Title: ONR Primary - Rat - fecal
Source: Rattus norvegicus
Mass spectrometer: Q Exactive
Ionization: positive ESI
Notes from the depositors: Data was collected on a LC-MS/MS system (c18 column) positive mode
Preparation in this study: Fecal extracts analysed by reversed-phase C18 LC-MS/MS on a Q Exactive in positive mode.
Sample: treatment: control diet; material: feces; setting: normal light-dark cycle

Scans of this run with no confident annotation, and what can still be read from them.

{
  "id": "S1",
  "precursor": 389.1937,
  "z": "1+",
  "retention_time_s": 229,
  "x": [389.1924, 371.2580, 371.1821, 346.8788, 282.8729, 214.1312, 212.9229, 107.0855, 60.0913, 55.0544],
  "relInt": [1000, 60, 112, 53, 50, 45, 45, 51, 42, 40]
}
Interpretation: Tentative composition C20H30NaO6+.

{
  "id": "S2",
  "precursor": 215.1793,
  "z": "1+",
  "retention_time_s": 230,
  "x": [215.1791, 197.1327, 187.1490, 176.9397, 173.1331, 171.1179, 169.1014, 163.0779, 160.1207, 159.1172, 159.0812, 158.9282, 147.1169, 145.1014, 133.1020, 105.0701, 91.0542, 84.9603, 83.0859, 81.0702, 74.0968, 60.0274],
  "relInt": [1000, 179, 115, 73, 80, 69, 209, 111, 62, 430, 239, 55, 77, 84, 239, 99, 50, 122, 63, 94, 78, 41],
  "ion": ["C16H23+ precursor", "", "C14H19+ (loss of C2H4)", "", "C13H17+ (loss of C3H6)", "C13H15+ (loss of C3H8)", "", "", "", "C12H15+ (loss of C4H8)", "", "", "C11H15+ (loss of C5H8)", "C11H13+ (loss of C5H10)", "C10H13+ (loss of C6H10)", "C8H9+ (loss of C8H14)", "C7H7+ (loss of C9H16)", "", "C6H11+ (loss of C10H12)", "C6H9+ (loss of C10H14)", "", ""]
}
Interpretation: Ion formula C16H23+; adduct and structure open. This scan alone may not settle the call. (p = 0.96)

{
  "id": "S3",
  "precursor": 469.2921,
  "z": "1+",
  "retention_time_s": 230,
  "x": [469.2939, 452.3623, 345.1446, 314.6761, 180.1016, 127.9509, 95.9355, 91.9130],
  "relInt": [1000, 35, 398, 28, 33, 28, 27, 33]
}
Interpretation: Tentative composition C27H42NaO5+. Another ion of the same compound would help confirm this.

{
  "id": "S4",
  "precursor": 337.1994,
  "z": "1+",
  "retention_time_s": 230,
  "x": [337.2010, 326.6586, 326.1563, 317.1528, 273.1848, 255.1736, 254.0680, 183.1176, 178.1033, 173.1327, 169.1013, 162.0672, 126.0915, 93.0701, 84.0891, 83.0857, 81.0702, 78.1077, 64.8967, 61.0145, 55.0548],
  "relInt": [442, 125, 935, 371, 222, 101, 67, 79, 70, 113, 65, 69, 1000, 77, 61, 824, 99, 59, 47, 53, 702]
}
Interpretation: Losses from the precursor: CH2O2 + H2O to 273.1848. Small ions: 173.1327 C13H17+, 169.1013 C13H13+, 126.0915 C7H12NO+, 93.0701 C7H9+, 83.0857 C6H11+, 81.0702 C6H9+, 55.0548 C4H7+.

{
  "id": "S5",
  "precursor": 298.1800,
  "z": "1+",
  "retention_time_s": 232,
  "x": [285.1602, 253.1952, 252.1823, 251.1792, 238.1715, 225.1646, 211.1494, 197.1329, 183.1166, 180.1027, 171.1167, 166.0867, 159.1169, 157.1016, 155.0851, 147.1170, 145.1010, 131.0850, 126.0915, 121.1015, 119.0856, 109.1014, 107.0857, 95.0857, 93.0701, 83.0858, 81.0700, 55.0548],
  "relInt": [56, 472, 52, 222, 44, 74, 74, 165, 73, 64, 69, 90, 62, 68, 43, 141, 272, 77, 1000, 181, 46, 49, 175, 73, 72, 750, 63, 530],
  "ion": ["", "", "", "", "", "C17H21+ (loss of C2H3NO2)", "", "C15H17+ (loss of C4H7NO2)", "C14H15+ (loss of C5H9NO2)", "C10H14NO2+ (loss of C9H10)", "C13H15+ (loss of C6H9NO2)", "C9H12NO2+ (loss of C10H12)", "C12H15+ (loss of C7H9NO2)", "C12H13+ (loss of C7H11NO2)", "C12H11+ (loss of C7H13NO2)", "C11H15+ (loss of C8H9NO2)", "C11H13+ (loss of C8H11NO2)", "C10H11+ (loss of C9H13NO2)", "C7H12NO+ (loss of C12H12O)", "C9H13+ (loss of C10H11NO2)", "C9H11+ (loss of C10H13NO2)", "C8H13+ (loss of C11H11NO2)", "C8H11+ (loss of C11H13NO2)", "C7H11+", "C7H9+", "C6H11+", "C6H9+", "C4H7+"]
}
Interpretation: Tentative composition C19H24NO2+. (p = 0.82)

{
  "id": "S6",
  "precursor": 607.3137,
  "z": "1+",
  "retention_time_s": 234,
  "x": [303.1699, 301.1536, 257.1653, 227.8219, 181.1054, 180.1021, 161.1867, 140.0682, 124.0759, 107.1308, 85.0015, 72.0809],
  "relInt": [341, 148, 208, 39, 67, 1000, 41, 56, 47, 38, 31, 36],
  "ion": ["C17H23N2O3+", "", "C16H21N2O+", "", "", "C10H14NO2+", "", "", "C7H10NO+", "", "", ""]
}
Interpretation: Tentative composition C33H43N4O7+. (p = 0.72)

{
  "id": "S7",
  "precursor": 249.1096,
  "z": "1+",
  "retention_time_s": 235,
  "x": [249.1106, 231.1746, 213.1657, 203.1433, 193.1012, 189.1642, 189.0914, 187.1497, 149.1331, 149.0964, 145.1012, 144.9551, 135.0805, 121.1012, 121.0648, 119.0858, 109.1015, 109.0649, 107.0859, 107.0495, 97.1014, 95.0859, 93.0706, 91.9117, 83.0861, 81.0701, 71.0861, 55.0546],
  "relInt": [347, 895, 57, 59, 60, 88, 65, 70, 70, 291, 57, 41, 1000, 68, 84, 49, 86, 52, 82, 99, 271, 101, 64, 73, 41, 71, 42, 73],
  "ion": ["C12H18NaO4+ precursor", "", "", "", "", "", "C12H13O2+ (loss of H5NaO2)", "", "", "C10H13O+ (loss of C2H5NaO3)", "C11H13+ (loss of CH5NaO4)", "", "C9H11O+ (loss of C3H7NaO3)", "C9H13+ (loss of C3H5NaO4)", "C8H9O+ (loss of C4H9NaO3)", "C9H11+ (loss of C3H7NaO4)", "C8H13+ (loss of C4H5NaO4)", "C7H9O+ (loss of C5H9NaO3)", "C8H11+ (loss of C4H7NaO4)", "C7H7O+ (loss of C5H11NaO3)", "C7H13+ (loss of C5H5NaO4)", "C7H11+ (loss of C5H7NaO4)", "C7H9+ (loss of C5H9NaO4)", "", "C6H11+ (loss of C6H7NaO4)", "C6H9+ (loss of C6H9NaO4)", "C5H11+ (loss of C7H7NaO4)", "C4H7+ (loss of C8H11NaO4)"]
}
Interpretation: Tentative composition C12H18NaO4+. This scan alone may not settle the call. (p = 0.69)

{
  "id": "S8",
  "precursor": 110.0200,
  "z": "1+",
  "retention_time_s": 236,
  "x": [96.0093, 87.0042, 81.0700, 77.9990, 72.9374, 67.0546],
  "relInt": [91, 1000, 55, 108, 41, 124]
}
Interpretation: Reads as magnesium adduct ion (MgC2H4N3O+). This scan alone may not settle the call. (p = 0.90)
